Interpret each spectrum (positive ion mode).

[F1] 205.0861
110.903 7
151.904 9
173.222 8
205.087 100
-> Best ion formula, uncertain: C12H13O3+. Retention time: 17.1 min.

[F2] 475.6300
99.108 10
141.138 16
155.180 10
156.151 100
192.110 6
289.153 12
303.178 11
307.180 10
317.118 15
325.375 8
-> By mass alone: 155.180 C11H23+, 141.138 C8H17N2+. Retention time: 17.2 min.

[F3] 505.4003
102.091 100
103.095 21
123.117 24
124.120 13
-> Best ion formula, uncertain: C30H53N2O4+. This scan alone may not settle the call. Retention time: 17.3 min.

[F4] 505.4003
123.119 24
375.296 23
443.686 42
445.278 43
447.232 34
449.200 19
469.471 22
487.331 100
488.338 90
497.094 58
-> Best ion formula, uncertain: C30H53N2O4+. This scan alone may not settle the call. Retention time: 17.3 min.

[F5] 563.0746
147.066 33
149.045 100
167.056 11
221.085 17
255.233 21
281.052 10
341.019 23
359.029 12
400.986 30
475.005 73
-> Reads as siloxane background ion. Retention time: 17.3 min.

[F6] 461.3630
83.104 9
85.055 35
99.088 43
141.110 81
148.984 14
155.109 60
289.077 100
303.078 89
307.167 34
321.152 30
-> Best ion formula, uncertain: C29H49O4+. This scan alone may not settle the call. Much of the strong signal is not assigned to this ion. Retention time: 17.4 min.

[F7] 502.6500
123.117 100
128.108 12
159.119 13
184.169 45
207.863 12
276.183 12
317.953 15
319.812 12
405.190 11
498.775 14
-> By mass alone: 128.108 C7H14NO+, 123.117 C9H15+. Retention time: 17.5 min.

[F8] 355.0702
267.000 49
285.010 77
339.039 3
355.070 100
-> Reads as siloxane background ion. Retention time: 17.5 min.

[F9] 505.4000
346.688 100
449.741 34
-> Best ion formula, uncertain: C30H53N2O4+. This scan alone may not settle the call. Retention time: 17.5 min.

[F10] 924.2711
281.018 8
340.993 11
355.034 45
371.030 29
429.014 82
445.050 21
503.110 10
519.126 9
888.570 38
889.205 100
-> Reads as siloxane background ion. This scan alone may not settle the call. Retention time: 17.6 min.

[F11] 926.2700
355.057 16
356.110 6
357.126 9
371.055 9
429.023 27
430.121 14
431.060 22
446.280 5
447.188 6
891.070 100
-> Reads as siloxane background ion. This scan alone may not settle the call. Retention time: 17.6 min.

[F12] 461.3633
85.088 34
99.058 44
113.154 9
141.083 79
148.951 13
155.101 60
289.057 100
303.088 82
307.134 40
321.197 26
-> Composition C29H49O4+; not identified further. This scan alone may not settle the call. Much of the strong signal is not assigned to this ion. Retention time: 17.7 min.

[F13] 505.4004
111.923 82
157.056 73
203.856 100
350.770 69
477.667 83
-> Best ion formula, uncertain: C30H53N2O4+. This scan alone may not settle the call. Retention time: 17.7 min.

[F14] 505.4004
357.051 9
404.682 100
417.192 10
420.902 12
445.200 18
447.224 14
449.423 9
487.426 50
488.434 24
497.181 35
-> Best ion formula, uncertain: C30H53N2O4+. This scan alone may not settle the call. Retention time: 17.8 min.

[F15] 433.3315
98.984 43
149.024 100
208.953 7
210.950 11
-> Best ion formula, uncertain: C27H45O4+. Retention time: 17.8 min.
Possible structures for C27H44O4 [M+H]+ (probability): 2-O-decyl 1-O-nonyl benzene-1,2-dicarboxylate, CCCCCCCCCCOC(=O)c1ccccc1C(=O)OCCCCCCCCC 0.16; other 0.84

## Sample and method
Source: Homo sapiens
MS platform: LTQ Velos ETD
Study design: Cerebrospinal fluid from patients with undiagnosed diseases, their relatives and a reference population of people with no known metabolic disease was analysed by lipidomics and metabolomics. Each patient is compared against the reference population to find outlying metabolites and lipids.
This injection: material: cerebrospinal fluid; method: LC-MS/MS lipidomics, positive mode; clinical group: reference population, no known metabolic disease
Study: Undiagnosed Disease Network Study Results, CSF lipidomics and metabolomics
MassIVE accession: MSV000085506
